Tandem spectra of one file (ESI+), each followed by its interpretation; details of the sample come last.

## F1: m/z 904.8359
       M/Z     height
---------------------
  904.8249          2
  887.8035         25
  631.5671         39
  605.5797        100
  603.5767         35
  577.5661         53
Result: Ion formula C57H110NO6+; adduct and structure open. This scan alone may not settle the call. Eluted at 1716 s.

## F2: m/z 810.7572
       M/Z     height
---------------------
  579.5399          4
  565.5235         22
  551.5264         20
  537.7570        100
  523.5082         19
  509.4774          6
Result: Ion formula C50H100NO6+; adduct and structure open. Much of the strong signal is not assigned to this ion. Eluted at 1677 s.

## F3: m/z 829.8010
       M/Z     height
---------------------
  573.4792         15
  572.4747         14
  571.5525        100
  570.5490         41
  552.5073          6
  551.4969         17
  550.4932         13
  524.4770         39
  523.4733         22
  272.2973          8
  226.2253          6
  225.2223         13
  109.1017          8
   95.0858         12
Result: Small ions: 109.1017 C8H13+, 95.0858 C7H11+. No confident formula. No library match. Eluted at 1673 s.

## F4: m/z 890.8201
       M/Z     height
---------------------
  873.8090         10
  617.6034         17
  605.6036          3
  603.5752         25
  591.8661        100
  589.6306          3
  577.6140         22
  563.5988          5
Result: Ion formula probably C56H108NO6+. Much of the strong signal is not assigned to this ion. Eluted at 1703 s.

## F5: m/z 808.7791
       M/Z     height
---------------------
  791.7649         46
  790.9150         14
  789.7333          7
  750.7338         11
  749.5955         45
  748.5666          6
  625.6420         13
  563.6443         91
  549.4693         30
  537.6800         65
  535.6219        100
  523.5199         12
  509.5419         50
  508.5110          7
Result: Ion formula probably C51H102NO5+. Eluted at 1712 s.

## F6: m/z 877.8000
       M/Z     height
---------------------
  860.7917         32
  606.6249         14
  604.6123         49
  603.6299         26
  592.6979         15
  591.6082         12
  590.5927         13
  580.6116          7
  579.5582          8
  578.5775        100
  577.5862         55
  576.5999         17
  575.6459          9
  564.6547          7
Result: Ion formula probably C54H105N2O6+. This scan alone may not settle the call. Eluted at 1684 s.

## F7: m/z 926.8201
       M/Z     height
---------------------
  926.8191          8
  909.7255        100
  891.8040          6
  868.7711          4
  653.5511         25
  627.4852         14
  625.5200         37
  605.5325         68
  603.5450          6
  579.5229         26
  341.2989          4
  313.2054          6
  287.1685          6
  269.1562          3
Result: Ion formula C59H108NO6+; adduct and structure open. Eluted at 1688 s.

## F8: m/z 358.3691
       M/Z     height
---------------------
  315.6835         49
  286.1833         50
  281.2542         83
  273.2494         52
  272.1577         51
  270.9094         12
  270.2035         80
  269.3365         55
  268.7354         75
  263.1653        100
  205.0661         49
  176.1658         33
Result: Ion formula C22H48NO2+; adduct and structure open. Much of the strong signal is not assigned to this ion. Eluted at 1679 s.

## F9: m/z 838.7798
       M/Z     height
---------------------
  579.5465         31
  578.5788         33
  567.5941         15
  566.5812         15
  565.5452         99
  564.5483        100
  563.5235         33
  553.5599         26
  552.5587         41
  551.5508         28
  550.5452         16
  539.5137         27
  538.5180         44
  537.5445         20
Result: Ion formula probably C52H102NO6+. The selected precursor is its M+2 isotope peak. Eluted at 1684 s.

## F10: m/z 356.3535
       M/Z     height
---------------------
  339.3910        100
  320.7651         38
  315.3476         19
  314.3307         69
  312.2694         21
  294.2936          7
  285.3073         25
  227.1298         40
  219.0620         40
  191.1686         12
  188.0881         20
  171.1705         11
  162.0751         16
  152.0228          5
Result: Ion formula C22H46NO2+; adduct and structure open. Much of the strong signal is not assigned to this ion. Eluted at 1683 s.

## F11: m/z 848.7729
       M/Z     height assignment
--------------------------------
  831.7483          8 C53H99O6+ (loss of NH3)
  603.5385          8 C39H71O4+
  577.6920        100
  575.6508         91  C41H83+
  551.5392         17
  549.5153         50
  547.4998          4
Result: Ion formula probably C53H102NO6+. Likely class: Glycerolipids. (p = 0.82). Eluted at 1672 s.

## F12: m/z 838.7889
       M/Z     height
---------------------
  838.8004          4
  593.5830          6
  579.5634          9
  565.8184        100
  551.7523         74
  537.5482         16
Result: Ion formula probably C52H104NO6+. This scan alone may not settle the call. Much of the strong signal is not assigned to this ion. Eluted at 1703 s.

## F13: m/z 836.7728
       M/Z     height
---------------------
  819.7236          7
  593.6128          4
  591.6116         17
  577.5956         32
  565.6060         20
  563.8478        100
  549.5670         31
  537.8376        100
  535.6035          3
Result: Ion formula probably C52H102NO6+. Much of the strong signal is not assigned to this ion. Eluted at 1675 s.

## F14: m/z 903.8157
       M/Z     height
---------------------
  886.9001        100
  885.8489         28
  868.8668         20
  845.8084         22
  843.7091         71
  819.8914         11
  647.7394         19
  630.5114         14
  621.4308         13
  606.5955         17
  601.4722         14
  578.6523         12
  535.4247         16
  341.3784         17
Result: Ion formula probably C56H107N2O6+. Another ion of the same compound would help confirm this. Eluted at 1682 s.

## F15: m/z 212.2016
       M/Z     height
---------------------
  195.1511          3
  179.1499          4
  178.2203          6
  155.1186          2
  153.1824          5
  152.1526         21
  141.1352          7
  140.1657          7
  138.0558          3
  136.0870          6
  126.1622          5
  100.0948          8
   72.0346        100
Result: Ion formula probably C13H26NO+. Much of the strong signal is not assigned to this ion. Eluted at 1686 s.

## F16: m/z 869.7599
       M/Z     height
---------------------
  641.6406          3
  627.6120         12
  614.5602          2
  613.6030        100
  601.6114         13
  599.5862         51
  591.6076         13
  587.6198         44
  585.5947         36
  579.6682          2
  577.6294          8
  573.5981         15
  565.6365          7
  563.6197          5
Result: Ion formula probably C56H101O6+. This scan alone may not settle the call. Eluted at 1708 s.

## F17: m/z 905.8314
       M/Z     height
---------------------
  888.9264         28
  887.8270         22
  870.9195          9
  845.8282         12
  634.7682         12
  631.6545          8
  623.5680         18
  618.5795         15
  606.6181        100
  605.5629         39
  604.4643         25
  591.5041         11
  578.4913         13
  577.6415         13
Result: Ion formula probably C56H109N2O6+. Another ion of the same compound would help confirm this. Eluted at 1710 s.

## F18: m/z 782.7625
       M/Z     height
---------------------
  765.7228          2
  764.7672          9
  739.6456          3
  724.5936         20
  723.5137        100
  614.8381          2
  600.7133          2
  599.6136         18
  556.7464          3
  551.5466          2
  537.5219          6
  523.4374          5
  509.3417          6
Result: Ion formula probably C49H100NO5+. This scan alone may not settle the call. Much of the strong signal is not assigned to this ion. Eluted at 1715 s.

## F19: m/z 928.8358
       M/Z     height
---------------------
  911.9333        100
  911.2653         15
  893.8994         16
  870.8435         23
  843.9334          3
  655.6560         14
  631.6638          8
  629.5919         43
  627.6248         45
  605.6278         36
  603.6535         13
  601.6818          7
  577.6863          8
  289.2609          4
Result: Ion formula probably C59H110NO6+. Eluted at 1704 s.

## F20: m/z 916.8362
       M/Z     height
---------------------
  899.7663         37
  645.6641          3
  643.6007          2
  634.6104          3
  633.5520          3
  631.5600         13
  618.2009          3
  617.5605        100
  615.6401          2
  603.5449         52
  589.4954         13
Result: Ion formula C58H110NO6+; adduct and structure open. Likely class: Glycerolipids. This scan alone may not settle the call. (p = 0.98). Eluted at 1706 s.

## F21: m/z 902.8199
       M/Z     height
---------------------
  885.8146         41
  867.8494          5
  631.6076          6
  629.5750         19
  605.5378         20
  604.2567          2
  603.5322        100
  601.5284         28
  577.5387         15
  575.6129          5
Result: Ion formula C57H108NO6+; adduct and structure open. Eluted at 1699 s.

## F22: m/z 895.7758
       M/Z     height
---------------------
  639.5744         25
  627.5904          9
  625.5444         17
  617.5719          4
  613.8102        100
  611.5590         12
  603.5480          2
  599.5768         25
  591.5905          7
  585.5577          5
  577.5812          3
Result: Ion formula C56H104NaO6+; adduct and structure open. This scan alone may not settle the call. Eluted at 1707 s.

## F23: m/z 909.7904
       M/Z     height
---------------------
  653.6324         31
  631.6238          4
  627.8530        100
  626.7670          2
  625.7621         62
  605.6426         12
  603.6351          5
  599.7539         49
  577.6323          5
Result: Ion formula C57H106NaO6+; adduct and structure open. This scan alone may not settle the call. Eluted at 1717 s.

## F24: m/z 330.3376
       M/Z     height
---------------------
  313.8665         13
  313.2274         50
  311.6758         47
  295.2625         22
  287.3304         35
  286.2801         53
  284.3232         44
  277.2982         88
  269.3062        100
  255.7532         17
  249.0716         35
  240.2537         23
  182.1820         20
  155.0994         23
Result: Ion formula probably C20H44NO2+. Much of the strong signal is not assigned to this ion. Eluted at 1697 s.

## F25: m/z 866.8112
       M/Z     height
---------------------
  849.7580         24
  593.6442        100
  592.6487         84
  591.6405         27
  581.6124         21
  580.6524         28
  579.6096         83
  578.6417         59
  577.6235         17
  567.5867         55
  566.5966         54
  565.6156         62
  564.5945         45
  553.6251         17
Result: Ion formula probably C54H106NO6+. The selected precursor is its M+2 isotope peak. Eluted at 1709 s.

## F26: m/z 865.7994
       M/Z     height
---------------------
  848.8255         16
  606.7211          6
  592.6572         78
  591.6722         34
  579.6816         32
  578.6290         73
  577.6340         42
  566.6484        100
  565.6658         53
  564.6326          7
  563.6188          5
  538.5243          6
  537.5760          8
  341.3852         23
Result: Ion formula probably C53H105N2O6+. This scan alone may not settle the call. Eluted at 1698 s.

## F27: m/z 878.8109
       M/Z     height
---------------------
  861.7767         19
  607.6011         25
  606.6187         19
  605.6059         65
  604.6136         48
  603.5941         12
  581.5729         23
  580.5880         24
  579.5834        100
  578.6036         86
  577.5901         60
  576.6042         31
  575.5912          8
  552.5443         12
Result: Ion formula C55H106NO6+; adduct and structure open. The selected precursor is its M+2 isotope peak. Eluted at 1702 s.

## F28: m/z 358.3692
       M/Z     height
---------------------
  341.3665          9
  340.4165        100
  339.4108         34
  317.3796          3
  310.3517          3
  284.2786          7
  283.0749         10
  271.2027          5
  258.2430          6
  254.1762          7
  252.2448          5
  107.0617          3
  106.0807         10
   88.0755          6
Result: Ion formula C22H48NO2+; adduct and structure open. Eluted at 1708 s.

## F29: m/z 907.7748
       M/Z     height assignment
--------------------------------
  653.5733          4
  626.2442         56
  625.6264        100 C42H82NaO+
  603.6199         21
  597.5768          5
Result: Likely formula C57H104O6 ([M+Na]+, ion C57H104NaO6+). Likely class: Glycerolipids. This scan alone may not settle the call. (p = 0.91). Eluted at 1691 s.

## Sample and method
Source: Homo sapiens
Mass spectrometer: LTQ Orbitrap Velos
Study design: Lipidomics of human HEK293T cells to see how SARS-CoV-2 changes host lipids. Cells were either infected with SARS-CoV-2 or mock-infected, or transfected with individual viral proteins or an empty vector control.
Material: cells
Time: 48 h
Strain: HEK293T
Study: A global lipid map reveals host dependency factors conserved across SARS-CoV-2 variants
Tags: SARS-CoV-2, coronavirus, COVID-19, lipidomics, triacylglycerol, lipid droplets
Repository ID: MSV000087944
